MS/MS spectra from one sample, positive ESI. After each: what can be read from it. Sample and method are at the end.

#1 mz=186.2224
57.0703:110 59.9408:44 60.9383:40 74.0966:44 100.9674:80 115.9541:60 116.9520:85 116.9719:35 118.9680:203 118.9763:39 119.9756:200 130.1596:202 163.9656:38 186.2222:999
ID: The ion is C12H28N+. It comes off at 7.9 min.

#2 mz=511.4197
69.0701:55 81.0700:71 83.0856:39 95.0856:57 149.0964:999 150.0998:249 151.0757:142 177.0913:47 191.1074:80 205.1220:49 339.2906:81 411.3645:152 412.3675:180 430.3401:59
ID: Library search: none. Formula: undetermined. Small ions: 151.0757 C9H11O2+, 149.0964 C10H13O+, 95.0856 C7H11+, 81.0700 C6H9+, 69.0701 C5H9+. It comes off at 7.8 min.

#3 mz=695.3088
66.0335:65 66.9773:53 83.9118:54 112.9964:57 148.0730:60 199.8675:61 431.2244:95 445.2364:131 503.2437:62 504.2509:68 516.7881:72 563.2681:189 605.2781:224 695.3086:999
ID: C39H43N4O8+; most likely C39H42N4O8 as [M+H]+. No structure assigned. This scan alone may not settle the call. It comes off at 8.0 min.
Ranked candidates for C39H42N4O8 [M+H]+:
  C=Cc1c(C)c2cc3[nH]c(cc4nc(cc5nc(cc1[nH]2)C(C)=C5CCC(=O)OC1OC(CO)C(O)C1O)C(CCC(=O)O)=C4C)c(C)c3C=C, p=0.23
  C=Cc1c(C)c2cc3nc(cc4nc(cc5c(C=C)c(C)c(cc1[nH]2)n5C1OC(CO)C(O)C1O)C(C)=C4CCC(=O)O)C(CCC(=O)O)=C3C (in silico), p=0.03
  something else, p=0.74
Annotated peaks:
  66.0335 C4H4N+
  445.2364 C29H33O4+
  563.2681 C36H37NO5+•
  605.2781 C36H37N4O5+
  695.3086 C39H43N4O8+ (precursor)

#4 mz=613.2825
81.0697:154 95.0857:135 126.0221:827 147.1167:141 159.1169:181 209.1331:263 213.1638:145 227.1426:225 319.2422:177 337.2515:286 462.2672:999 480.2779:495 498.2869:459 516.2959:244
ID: The ion is C26H49N2O10S2+. Likely class: Steroids and steroid derivatives. It comes off at 7.9 min.
Annotated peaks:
  81.0697 C6H9+
  95.0857 C7H11+
  126.0221 C2H8NO3S+
  147.1167 C11H15+
  159.1169 C12H15+
  209.1331 C16H17+
  213.1638 C16H21+
  227.1426 C16H19O+

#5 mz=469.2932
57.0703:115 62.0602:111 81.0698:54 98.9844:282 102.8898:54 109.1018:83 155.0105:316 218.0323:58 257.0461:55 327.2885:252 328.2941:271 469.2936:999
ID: Probably LPG O-16:1, C22H45O8P, as [M+H]+. This scan alone may not settle the call. It comes off at 7.9 min.
Annotated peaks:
  57.0703 C4H9+
  81.0698 C6H9+
  98.9844 H4O4P+
  109.1018 C8H13+
  155.0105 C3H8O5P+
  327.2885 C20H39O3+
  469.2936 C22H46O8P+ (precursor)

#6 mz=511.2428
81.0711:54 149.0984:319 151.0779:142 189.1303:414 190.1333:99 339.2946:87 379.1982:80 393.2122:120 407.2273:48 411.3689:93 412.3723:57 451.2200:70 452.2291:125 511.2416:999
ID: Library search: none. Formula: undetermined. Losses from the precursor: C2H4O2 to 451.2200. It comes off at 7.5 min.

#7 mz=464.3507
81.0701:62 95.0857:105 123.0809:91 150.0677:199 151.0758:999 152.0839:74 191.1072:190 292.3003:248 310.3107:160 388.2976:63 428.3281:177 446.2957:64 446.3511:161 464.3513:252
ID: Ion formula probably C24H51NO5P+. Another ion of the same compound would help confirm this. It comes off at 8.0 min.
Annotated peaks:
  81.0701 C6H9+
  95.0857 C7H11+
  123.0809 C8H11O+
  151.0758 C9H11O2+
  191.1072 C12H15O2+
  292.3003 C20H38N+
  310.3107 C20H40NO+
  388.2976 C21H43NO3P+
  428.3281 C24H47NO3P+
  464.3513 C24H51NO5P+ (precursor)

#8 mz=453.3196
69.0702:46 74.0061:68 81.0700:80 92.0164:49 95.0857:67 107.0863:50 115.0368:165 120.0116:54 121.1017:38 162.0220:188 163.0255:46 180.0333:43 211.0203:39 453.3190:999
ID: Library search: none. Formula: undetermined. Small ions: 121.1017 C9H13+, 107.0863 C8H11+, 95.0857 C7H11+, 81.0700 C6H9+, 69.0702 C5H9+. It comes off at 8.0 min.

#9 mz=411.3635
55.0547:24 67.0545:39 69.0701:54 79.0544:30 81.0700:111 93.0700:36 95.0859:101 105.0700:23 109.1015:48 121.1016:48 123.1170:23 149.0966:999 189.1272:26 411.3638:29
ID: C29H47O+; most likely C29H46O as [M+H]+. No structure assigned. Likely class: Prenol lipids. It comes off at 7.9 min.
Ranked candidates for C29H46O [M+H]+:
  CC(C)=CCCC(C)CCCC(C)=CCCC1(C)CCc2cc(C)c(C)c(C)c2O1, p=0.13
  CC(C)=CCCC(C)=CCCC(C)CCCC1(C)CCc2c(C)cc(C)c(C)c2O1 (in silico), p=0.07
  something else, p=0.80
Annotated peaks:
  69.0701 C5H9+
  81.0700 C6H9+
  95.0859 C7H11+
  109.1015 C8H13+
  121.1016 C9H13+
  149.0966 C10H13O+
  411.3638 C29H47O+ (precursor)

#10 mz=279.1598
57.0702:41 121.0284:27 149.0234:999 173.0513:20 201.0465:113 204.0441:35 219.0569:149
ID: [M+H]+ of C16H22O4; probably Dibutyl phthalate, CCCCOC(=O)c1ccccc1C(=O)OCCCC or a near isomer. It comes off at 7.8 min.
Ranked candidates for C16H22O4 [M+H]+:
  Dibutyl phthalate, CCCCOC(=O)c1ccccc1C(=O)OCCCC, p=0.82
  Diisobutyl phthalate, CC(C)COC(=O)c1ccccc1C(=O)OCC(C)C, p=0.06
  something else, p=0.12
Annotated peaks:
  57.0702 C4H9+
  149.0234 C8H5O3+

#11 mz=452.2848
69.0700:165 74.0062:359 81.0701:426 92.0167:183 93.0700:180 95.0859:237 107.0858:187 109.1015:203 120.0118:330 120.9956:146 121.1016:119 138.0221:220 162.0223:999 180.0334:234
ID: Tentatively CC(=O)NC(CS(=O)CC=C(C)CCC=C(C)CCC=C(C)CCC=C(C)C)C(=O)O (C25H41NO4S, [M+H]+). It comes off at 7.9 min.
Ranked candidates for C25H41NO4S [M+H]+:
  CC(=O)NC(CS(=O)CC=C(C)CCC=C(C)CCC=C(C)CCC=C(C)C)C(=O)O, p=0.53
  something else, p=0.47
Annotated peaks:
  69.0700 C5H9+
  74.0062 C2H4NS+
  81.0701 C6H9+
  92.0167 C2H6NOS+
  93.0700 C7H9+
  95.0859 C7H11+
  107.0858 C8H11+
  109.1015 C8H13+
  120.0118 C3H6NO2S+
  120.9956 C3H5O3S+
  121.1016 C9H13+
  138.0221 C3H8NO3S+
  162.0223 C5H8NO3S+
  180.0334 C5H10NO4S+

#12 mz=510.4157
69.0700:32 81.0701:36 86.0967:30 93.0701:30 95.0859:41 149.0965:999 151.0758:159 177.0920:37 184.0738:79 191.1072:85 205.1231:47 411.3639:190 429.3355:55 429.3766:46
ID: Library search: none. Tentative formulas, best first: C30H56NO5+ (89% of fragment height). If C30H56NO5+: fragments: 429.3355 C28H45O3+, 411.3639 C29H47O+, 205.1231 C13H17O2+, 191.1072 C12H15O2+, 151.0758 C9H11O2+, 149.0965 C10H13O+, 95.0859 C7H11+. It comes off at 7.9 min.

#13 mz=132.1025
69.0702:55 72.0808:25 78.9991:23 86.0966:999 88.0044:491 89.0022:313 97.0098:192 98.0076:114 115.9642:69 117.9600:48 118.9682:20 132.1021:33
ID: C6H14NO2+; most likely C6H13NO2 as [M+H]+. No structure assigned. Some main peaks are unassigned, so the spectrum may be mixed. It comes off at 8.0 min.

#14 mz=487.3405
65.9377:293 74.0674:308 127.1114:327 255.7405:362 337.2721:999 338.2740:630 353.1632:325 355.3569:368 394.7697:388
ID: The ion is C28H48NaO5+. Another ion of the same compound would help confirm this. It comes off at 7.9 min.

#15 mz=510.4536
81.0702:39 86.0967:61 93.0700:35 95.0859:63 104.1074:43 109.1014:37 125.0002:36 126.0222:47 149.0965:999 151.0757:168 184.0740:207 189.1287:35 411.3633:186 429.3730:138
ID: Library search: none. Tentative formulas, best first: C31H60NO4+ (72% of fragment height). If C31H60NO4+: fragment formulas: 429.3730 C29H49O2+, 411.3633 C29H47O+, 151.0757 C9H11O2+, 149.0965 C10H13O+, 104.1074 C5H14NO+, 95.0859 C7H11+, 86.0967 C5H12N+. It comes off at 7.9 min.

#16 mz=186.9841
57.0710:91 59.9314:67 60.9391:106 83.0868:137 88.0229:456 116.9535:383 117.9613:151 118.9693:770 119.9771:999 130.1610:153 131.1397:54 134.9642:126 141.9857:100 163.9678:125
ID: Likely inorganic or metal-containing ion. It comes off at 7.7 min.

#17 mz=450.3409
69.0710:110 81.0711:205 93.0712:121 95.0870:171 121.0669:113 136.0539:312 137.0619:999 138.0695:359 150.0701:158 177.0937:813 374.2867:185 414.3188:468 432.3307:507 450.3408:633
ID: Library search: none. Formula: undetermined. Losses from the precursor: H2O to 432.3307, 2 H2O to 414.3188. It comes off at 7.6 min.

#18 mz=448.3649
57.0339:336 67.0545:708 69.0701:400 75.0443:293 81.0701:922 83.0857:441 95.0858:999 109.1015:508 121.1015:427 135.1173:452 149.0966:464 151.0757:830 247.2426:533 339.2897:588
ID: Ion formula probably C24H50NO6+. It comes off at 7.9 min.
Annotated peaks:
  57.0339 C3H5O+
  67.0545 C5H7+
  69.0701 C5H9+
  75.0443 C3H7O2+
  81.0701 C6H9+
  83.0857 C6H11+
  95.0858 C7H11+
  109.1015 C8H13+
  121.1015 C9H13+
  135.1173 C10H15+
  149.0966 C10H13O+
  151.0757 C9H11O2+
  339.2897 C21H39O3+

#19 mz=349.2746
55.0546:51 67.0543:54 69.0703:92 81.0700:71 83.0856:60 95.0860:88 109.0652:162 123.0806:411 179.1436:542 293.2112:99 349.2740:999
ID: [M+H]+ of C22H36O3; a weak lead is 12,15-Epoxy-13,14-dimethyleicosa-10,12,14-trienoic acid, CCCCCc1oc(C=CCCCCCCCCC(=O)O)c(C)c1C or something close to it. Likely class: Fatty Acyls. It comes off at 8.0 min.
Ranked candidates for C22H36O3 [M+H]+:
  12,15-Epoxy-13,14-dimethyleicosa-10,12,14-trienoic acid, CCCCCc1oc(C=CCCCCCCCCC(=O)O)c(C)c1C, p=0.54
  something else, p=0.46
Annotated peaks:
  55.0546 C4H7+
  67.0543 C5H7+
  69.0703 C5H9+
  81.0700 C6H9+
  83.0856 C6H11+
  95.0860 C7H11+
  109.0652 C7H9O+
  123.0806 C8H11O+
  179.1436 C12H19O+
  293.2112 C18H29O3+
  349.2740 C22H37O3+ (precursor)

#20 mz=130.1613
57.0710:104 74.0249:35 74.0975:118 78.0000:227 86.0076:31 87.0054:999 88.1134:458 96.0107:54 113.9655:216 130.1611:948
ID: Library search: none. Formula: undetermined. Losses from the precursor: C3H6 to 88.1134, C4H8 to 74.0975. It comes off at 7.7 min.

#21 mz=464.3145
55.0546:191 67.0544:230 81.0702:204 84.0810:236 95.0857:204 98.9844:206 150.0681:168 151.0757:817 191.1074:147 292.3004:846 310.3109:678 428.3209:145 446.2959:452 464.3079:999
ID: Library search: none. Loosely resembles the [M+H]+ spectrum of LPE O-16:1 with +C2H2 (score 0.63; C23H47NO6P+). Tentative formulas, best first: C23H47NO6P+ (89% of fragment height). If right, neutral C23H46NO6P, [M+H]+. If C23H47NO6P+: fragments: 310.3109 C20H40NO+, 292.3004 C20H38N+, 191.1074 C12H15O2+, 151.0757 C9H11O2+, 98.9844 H4O4P+, 95.0857 C7H11+, 84.0810 C5H10N+, 81.0702 C6H9+, 67.0544 C5H7+, 55.0546 C4H7+. It comes off at 8.0 min.

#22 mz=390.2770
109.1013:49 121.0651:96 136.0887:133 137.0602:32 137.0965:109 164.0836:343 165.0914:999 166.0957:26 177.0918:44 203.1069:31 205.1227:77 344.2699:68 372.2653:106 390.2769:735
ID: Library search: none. Tentative formulas, best first: C20H41NO4P+ (97% of fragment height); C22H36N3O3+ (93% of fragment height). If right, neutral C20H40NO4P, [M+H]+. If C20H41NO4P+: main product ions: 372.2653 C20H39NO3P+, 137.0965 C9H13O+, 121.0651 C8H9O+, 109.1013 C8H13+. Losses from the precursor: H2O to 372.2653. It comes off at 8.0 min.

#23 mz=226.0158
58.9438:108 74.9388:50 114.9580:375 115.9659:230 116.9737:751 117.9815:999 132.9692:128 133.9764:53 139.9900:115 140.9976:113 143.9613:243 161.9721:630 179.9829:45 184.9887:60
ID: Likely inorganic or metal-containing ion. It comes off at 7.6 min.

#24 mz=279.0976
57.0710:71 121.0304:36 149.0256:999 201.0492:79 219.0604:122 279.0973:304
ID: Ion formula probably C13H15N2O5+. The call may need more than this one scan. It comes off at 7.8 min.

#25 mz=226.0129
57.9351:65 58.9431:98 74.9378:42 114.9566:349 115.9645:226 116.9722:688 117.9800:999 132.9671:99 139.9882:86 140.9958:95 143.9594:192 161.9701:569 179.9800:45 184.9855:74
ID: Likely inorganic or metal-containing ion. It comes off at 7.9 min.

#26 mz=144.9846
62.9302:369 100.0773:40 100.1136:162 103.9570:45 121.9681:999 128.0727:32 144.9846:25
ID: Likely inorganic or metal-containing ion. It comes off at 7.5 min.

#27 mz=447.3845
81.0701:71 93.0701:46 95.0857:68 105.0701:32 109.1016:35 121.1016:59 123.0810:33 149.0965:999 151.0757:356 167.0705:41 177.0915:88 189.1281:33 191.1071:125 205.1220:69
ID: C29H51O3+; most likely C29H50O3 as [M+H]+. No structure assigned. It comes off at 7.9 min.
Ranked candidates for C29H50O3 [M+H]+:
  Tocopherylquinone, CC1=C(C)C(=O)C(CCC(C)(O)CCCC(C)CCCC(C)CCCC(C)C)=C(C)C1=O, p=0.30
  Cc1c(O)c(C)c2c(c1CO)OC(C)(CCCC(C)CCCC(C)CCCC(C)C)CC2, p=0.18
  CC1=C(C)C2=C(CCC(C)(CCCC(C)CCCC(C)CCCC(C)C)O2)C(C)(O)C1=O, p=0.11
  COc1cc2c(c(C)c1C)OC(C)(CCCC(C)CCCC(C)CCCC(C)C)C(O)C2, p=0.04
  something else, p=0.37
Annotated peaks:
  81.0701 C6H9+
  93.0701 C7H9+
  95.0857 C7H11+
  121.1016 C9H13+
  149.0965 C10H13O+
  151.0757 C9H11O2+
  167.0705 C9H11O3+
  177.0915 C11H13O2+
  191.1071 C12H15O2+
  205.1220 C13H17O2+

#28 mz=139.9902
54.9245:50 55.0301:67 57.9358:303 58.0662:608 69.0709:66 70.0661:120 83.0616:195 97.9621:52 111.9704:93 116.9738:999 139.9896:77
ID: Likely inorganic or metal-containing ion. This scan alone may not settle the call. It comes off at 7.7 min.

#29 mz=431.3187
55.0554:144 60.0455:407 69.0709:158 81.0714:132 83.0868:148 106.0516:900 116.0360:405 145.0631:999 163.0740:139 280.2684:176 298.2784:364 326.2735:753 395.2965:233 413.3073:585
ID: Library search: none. Formula: undetermined. Losses from the precursor: H2O to 413.3073, 2 H2O to 395.2965. It comes off at 7.7 min.

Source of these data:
Sample origin: Mus musculus
Instrument: Q Exactive
Study: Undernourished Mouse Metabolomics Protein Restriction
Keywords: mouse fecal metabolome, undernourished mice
